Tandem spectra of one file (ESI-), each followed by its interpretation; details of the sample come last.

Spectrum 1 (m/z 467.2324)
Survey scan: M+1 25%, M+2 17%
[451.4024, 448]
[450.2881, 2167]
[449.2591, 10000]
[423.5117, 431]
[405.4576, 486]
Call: Tentative composition C21H39O9S-. Much of the strong signal is not assigned to this ion. Observed at 98.9 min. Energy setting: 35.

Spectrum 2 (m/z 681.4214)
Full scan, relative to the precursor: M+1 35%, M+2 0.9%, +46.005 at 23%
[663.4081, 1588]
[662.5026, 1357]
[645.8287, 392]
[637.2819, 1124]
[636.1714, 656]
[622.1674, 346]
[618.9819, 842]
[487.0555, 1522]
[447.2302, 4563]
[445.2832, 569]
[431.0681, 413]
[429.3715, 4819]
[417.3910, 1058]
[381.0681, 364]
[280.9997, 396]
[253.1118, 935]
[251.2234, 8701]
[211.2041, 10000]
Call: Tentative composition C37H61O11-. This scan alone may not settle the call. Much of the strong signal is not assigned to this ion. Observed at 99.2 min. Energy setting: 35.

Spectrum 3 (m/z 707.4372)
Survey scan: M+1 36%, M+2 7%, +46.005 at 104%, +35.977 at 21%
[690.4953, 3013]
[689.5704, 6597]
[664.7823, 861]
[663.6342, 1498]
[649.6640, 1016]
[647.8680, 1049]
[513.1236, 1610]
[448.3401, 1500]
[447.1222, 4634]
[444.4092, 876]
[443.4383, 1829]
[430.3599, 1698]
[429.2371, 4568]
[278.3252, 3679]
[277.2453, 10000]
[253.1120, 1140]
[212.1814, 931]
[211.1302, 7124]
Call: Tentative composition C39H63O11-. Another ion of the same compound would help confirm this. Much of the strong signal is not assigned to this ion. Observed at 100.5 min. Energy setting: 35.

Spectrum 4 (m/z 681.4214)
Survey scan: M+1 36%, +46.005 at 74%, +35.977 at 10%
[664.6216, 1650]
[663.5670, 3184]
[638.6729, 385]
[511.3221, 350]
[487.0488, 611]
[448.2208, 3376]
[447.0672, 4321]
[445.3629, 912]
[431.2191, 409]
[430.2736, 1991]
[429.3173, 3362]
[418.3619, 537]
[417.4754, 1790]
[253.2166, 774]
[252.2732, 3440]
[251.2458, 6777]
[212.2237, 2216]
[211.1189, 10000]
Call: Tentative composition C37H61O11-. This scan alone may not settle the call. Much of the strong signal is not assigned to this ion. Observed at 99.6 min. Energy setting: 35.

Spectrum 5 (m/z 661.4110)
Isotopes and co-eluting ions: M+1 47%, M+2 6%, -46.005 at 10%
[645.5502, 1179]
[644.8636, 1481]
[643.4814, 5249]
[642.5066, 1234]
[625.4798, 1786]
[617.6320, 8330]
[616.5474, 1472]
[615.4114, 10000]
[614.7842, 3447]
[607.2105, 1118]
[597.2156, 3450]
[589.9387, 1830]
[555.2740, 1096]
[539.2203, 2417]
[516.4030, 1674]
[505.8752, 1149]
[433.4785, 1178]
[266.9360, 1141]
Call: Tentative composition C41H57O7-. This scan alone may not settle the call. Much of the strong signal is not assigned to this ion. Observed at 99.0 min. Energy setting: 35.

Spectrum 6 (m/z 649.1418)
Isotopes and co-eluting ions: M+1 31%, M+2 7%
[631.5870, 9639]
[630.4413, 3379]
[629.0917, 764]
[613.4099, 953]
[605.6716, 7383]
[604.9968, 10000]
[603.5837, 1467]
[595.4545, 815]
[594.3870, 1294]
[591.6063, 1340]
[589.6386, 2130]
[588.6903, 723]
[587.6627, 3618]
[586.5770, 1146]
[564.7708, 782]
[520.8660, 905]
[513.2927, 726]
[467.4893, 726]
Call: Likely inorganic or metal-containing ion. (p = 0.65). Observed at 100.2 min. Energy setting: 35.

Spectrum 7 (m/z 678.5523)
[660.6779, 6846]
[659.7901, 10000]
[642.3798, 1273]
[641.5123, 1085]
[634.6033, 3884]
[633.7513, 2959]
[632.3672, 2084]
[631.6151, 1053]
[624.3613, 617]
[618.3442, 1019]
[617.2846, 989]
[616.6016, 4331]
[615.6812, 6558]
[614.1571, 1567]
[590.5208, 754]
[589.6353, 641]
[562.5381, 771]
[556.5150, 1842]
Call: Likely inorganic or metal-containing ion. (p = 0.65) The spectrum may be mixed. Observed at 100.7 min. Energy setting: 35.

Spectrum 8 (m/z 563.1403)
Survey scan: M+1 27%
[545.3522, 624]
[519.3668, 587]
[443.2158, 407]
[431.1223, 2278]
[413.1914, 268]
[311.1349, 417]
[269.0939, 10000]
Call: Ion formula C26H27O14-; adduct and structure open. This scan alone may not settle the call. Much of the strong signal is not assigned to this ion. Observed at 99.0 min. Energy setting: 35.

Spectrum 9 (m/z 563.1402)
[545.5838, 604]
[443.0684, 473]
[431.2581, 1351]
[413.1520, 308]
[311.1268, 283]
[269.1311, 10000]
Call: Tentative composition C26H27O14-. This scan alone may not settle the call. The spectrum may be mixed. Observed at 99.7 min. Energy setting: 35.

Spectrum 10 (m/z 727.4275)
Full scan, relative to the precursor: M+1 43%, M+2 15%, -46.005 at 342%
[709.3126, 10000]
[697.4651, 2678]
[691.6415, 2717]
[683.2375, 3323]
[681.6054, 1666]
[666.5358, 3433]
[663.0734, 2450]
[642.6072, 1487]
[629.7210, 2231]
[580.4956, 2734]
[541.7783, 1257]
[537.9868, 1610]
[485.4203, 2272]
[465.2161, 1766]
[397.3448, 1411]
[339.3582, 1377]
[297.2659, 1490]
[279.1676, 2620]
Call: Tentative composition C38H63O13-. Another ion of the same compound would help confirm this. Much of the strong signal is not assigned to this ion. Observed at 99.1 min. Energy setting: 35.

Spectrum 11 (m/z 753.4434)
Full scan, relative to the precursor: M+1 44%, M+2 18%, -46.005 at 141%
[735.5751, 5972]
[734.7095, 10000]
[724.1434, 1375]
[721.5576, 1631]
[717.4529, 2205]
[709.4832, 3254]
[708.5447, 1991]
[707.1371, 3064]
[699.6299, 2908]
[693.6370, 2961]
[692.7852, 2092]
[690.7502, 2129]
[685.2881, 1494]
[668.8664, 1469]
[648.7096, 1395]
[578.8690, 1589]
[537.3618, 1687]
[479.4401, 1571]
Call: Tentative composition C40H65O13-. Much of the strong signal is not assigned to this ion. Observed at 100.4 min. Energy setting: 35.

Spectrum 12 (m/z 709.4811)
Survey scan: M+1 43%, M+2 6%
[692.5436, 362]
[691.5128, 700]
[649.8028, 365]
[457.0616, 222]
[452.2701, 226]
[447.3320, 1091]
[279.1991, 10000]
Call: Tentative composition C40H70O8P-. This scan alone may not settle the call. Observed at 99.8 min. Energy setting: 35.

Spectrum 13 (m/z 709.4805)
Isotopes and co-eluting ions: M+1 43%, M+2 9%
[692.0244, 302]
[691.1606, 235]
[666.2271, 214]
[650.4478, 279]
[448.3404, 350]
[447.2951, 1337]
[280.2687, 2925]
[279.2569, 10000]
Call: Tentative composition C40H70O8P-. This scan alone may not settle the call. Much of the strong signal is not assigned to this ion. Observed at 98.7 min. Energy setting: 35.

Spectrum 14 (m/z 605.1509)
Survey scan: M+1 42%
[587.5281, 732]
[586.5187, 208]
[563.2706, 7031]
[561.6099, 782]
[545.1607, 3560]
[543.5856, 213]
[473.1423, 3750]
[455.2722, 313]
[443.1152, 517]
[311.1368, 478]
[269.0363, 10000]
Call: Ion formula C28H29O15-; adduct and structure open. This scan alone may not settle the call. Much of the strong signal is not assigned to this ion. Observed at 100.5 min. Energy setting: 35.

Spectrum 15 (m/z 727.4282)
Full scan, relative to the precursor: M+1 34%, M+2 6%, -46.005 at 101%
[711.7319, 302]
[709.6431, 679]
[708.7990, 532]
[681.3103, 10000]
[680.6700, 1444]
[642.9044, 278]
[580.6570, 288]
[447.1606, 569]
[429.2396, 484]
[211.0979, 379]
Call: Tentative composition C38H63O13-. Another ion of the same compound would help confirm this. Much of the strong signal is not assigned to this ion. Observed at 99.7 min. Energy setting: 35.

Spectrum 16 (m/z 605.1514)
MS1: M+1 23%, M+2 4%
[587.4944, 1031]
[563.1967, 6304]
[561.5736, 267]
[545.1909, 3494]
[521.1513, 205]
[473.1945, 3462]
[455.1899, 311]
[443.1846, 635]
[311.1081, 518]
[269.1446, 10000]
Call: Tentative composition C28H29O15-. This scan alone may not settle the call. Much of the strong signal is not assigned to this ion. Observed at 98.9 min. Energy setting: 35.

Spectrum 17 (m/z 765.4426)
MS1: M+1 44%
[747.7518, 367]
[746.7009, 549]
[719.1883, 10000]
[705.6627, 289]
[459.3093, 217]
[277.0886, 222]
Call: Tentative composition C41H65O13-. This scan alone may not settle the call. Much of the strong signal is not assigned to this ion. Observed at 100.8 min. Energy setting: 35.

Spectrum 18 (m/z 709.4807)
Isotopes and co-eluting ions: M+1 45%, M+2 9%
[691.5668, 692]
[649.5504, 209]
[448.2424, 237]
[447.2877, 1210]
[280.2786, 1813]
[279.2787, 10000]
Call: Tentative composition C40H70O8P-. This scan alone may not settle the call. Much of the strong signal is not assigned to this ion. Observed at 100.4 min. Energy setting: 35.

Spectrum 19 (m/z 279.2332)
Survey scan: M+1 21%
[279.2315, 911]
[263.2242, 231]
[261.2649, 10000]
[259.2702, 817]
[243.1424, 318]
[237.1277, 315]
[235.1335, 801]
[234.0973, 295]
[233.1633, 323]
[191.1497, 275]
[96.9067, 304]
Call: Tentative composition C18H31O2-. This scan alone may not settle the call. Much of the strong signal is not assigned to this ion. Observed at 100.1 min. Energy setting: 35.

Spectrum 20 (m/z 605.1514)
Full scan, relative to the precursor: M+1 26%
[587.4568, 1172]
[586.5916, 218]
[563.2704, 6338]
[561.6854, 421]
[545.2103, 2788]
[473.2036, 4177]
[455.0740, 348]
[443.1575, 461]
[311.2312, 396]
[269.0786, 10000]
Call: Tentative composition C28H29O15-. This scan alone may not settle the call. Much of the strong signal is not assigned to this ion. Observed at 100.0 min. Energy setting: 35.

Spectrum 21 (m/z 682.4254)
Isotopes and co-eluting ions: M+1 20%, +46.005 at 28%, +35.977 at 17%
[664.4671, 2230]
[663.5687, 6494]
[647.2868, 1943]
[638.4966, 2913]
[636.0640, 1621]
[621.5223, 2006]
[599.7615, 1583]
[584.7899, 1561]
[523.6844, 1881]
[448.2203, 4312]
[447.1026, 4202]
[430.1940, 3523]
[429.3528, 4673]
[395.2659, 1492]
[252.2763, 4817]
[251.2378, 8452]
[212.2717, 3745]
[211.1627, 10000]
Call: Tentative composition C37H61O11-. The selected precursor is its M+1 isotope peak. Observed at 99.1 min. Energy setting: 35.

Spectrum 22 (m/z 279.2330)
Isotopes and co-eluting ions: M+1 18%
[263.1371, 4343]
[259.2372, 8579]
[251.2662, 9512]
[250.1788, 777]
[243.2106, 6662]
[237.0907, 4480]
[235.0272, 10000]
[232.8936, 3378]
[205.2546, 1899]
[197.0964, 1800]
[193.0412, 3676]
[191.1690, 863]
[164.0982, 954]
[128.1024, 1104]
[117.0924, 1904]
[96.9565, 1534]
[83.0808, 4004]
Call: Tentative composition C18H31O2-. Much of the strong signal is not assigned to this ion. Observed at 98.9 min. Energy setting: 35.

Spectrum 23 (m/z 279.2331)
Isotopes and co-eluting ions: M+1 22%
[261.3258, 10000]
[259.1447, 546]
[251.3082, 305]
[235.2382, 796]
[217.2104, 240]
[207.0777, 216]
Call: Tentative composition C18H31O2-. This scan alone may not settle the call. Much of the strong signal is not assigned to this ion. Observed at 99.5 min. Energy setting: 35.

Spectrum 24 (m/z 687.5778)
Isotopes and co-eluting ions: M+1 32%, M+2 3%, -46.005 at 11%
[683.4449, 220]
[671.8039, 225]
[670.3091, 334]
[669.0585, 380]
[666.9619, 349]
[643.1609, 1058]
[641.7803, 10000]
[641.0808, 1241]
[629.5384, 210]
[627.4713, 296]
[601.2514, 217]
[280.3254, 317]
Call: Tentative composition C40H79O8-. Much of the strong signal is not assigned to this ion. Observed at 98.5 min. Energy setting: 35.

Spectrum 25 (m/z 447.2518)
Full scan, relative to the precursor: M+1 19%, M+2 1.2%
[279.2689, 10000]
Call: Tentative composition C22H40O7P-. This scan alone may not settle the call. (p = 0.71). Observed at 100.5 min. Energy setting: 35.
Structure candidates for C22H41O7P [M-H]-, most likely first: CCCCCC=CCC=CCCCCCCCC(=O)OCC(O)COP(=O)(O)OC, p=0.22; not listed, p=0.78

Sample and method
Listed for the study as a whole: Petroselinum crispum, blank sample
Instrument: LTQ-FT (Thermo Fisher Scientific)
This injection: treatment: greenhouse grown; organism: Petroselinum crispum; tissue: shoot
Data set: LC-MS analysis of parsley
Accession: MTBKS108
